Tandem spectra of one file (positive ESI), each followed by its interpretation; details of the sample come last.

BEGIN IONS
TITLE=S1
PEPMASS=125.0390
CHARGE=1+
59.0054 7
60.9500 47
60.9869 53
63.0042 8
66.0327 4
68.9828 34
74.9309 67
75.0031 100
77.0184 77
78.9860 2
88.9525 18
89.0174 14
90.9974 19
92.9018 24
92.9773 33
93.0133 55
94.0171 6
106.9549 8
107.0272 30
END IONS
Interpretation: Probably not a sample metabolite as such: aluminium adduct ion, AlC2H10O4+. (p = 0.68). Eluted at 4.7 min.

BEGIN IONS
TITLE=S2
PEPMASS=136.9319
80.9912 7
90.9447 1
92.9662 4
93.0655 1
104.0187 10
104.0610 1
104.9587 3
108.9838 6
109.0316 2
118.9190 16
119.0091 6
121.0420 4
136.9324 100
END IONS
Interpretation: Reads as inorganic or metal-containing ion. This scan alone may not settle the call. (p = 0.71). Eluted at 4.6 min.

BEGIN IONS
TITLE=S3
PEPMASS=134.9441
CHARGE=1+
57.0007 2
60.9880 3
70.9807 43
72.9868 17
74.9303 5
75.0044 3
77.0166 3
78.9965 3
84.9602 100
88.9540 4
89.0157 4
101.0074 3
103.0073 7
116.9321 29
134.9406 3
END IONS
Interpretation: Reads as inorganic or metal-containing ion. (p = 0.80). Eluted at 4.5 min.

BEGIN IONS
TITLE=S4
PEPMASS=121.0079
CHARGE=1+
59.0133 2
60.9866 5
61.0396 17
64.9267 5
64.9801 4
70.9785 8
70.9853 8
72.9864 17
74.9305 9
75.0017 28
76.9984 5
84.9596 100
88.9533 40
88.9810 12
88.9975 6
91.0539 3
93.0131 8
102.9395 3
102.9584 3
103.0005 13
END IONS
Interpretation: Reads as inorganic or metal-containing ion. (p = 0.80). Eluted at 4.5 min.

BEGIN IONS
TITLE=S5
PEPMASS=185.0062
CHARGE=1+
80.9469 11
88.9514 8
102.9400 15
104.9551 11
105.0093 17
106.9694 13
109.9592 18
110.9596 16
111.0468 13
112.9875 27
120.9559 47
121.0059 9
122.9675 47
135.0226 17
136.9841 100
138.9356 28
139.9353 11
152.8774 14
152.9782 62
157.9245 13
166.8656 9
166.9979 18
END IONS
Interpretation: Reads as inorganic or metal-containing ion. (p = 0.80). Eluted at 4.6 min.

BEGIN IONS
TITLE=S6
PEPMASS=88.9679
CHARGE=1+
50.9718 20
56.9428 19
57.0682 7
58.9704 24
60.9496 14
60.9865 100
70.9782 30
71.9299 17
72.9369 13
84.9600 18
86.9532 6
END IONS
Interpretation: Reads as inorganic or metal-containing ion. (p = 0.80). Eluted at 4.4 min.

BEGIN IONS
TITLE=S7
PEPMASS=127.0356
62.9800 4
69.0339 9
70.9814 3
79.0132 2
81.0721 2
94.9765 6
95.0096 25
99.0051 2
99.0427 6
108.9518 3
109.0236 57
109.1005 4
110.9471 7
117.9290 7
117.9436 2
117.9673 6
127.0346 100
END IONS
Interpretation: Probably not a sample metabolite as such: magnesium adduct ion, MgC3H7N2O2+. This scan alone may not settle the call. (p = 0.63). Eluted at 4.6 min.

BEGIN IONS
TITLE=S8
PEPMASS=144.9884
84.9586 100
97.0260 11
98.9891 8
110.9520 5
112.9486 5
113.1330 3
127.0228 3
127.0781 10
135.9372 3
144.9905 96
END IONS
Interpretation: Reads as inorganic or metal-containing ion. (p = 0.80). Eluted at 4.5 min.

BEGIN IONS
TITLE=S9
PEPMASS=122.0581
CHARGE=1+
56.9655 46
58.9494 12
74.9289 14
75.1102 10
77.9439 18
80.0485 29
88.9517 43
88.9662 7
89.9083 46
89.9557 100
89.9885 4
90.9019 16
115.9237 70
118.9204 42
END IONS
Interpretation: Tentative composition C5H9NNaO+. This ion alone may not settle the call. Some main peaks are unassigned, so the spectrum may be mixed. Eluted at 4.7 min.

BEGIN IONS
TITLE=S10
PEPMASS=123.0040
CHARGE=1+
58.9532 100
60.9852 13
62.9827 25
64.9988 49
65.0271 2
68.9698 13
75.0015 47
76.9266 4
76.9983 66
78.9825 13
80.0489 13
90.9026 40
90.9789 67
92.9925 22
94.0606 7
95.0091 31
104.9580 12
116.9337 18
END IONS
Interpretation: Mass differences fit CO to 95.0091, CH2O2 to 76.9983, CH4S to 75.0015, C2H4O2 to 62.9827. Eluted at 4.5 min.

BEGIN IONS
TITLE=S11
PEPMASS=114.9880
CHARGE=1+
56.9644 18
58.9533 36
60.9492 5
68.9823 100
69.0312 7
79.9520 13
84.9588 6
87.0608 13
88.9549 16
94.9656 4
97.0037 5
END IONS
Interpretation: Reads as inorganic or metal-containing ion. (p = 0.80). Eluted at 4.4 min.

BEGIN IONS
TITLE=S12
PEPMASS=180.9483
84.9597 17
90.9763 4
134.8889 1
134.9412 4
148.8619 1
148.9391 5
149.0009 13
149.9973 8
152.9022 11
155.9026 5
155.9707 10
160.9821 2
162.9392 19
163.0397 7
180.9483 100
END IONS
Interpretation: Reads as inorganic or metal-containing ion. This scan alone may not settle the call. (p = 0.78). Eluted at 4.4 min.

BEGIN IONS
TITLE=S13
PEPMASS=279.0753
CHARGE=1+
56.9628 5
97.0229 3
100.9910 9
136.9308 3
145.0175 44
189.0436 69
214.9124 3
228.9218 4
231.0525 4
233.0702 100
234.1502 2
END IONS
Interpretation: Reads as metal adduct ion. (p = 0.82). Eluted at 4.7 min.

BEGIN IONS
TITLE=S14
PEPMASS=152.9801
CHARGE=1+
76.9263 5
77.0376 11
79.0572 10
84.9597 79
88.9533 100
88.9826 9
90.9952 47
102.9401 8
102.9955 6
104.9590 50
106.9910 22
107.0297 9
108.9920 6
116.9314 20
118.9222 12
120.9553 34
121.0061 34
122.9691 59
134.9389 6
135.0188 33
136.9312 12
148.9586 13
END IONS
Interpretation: Reads as inorganic or metal-containing ion. (p = 0.80). Eluted at 4.6 min.

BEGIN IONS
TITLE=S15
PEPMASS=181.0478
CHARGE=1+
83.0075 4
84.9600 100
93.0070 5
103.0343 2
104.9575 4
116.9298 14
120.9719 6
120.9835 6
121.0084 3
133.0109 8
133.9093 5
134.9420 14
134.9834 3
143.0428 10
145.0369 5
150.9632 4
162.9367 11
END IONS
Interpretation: Tentative composition C7H10NaO4+. This ion alone may not settle the call. Some main peaks are unassigned, so the spectrum may be mixed. Eluted at 4.6 min.

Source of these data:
Species: Mus musculus
Instrument: 6545 Q-TOF LC/MS
Health: ARDS model
Treatment: LPS ARDS plus IL10 engineered EVs
Latitude and longitude as deposited: 40.00 N, 83.02 W
Material: bronchoalveolar lavage fluid
Extract: chloroform-methanol-water (1:3:1)
Dataset: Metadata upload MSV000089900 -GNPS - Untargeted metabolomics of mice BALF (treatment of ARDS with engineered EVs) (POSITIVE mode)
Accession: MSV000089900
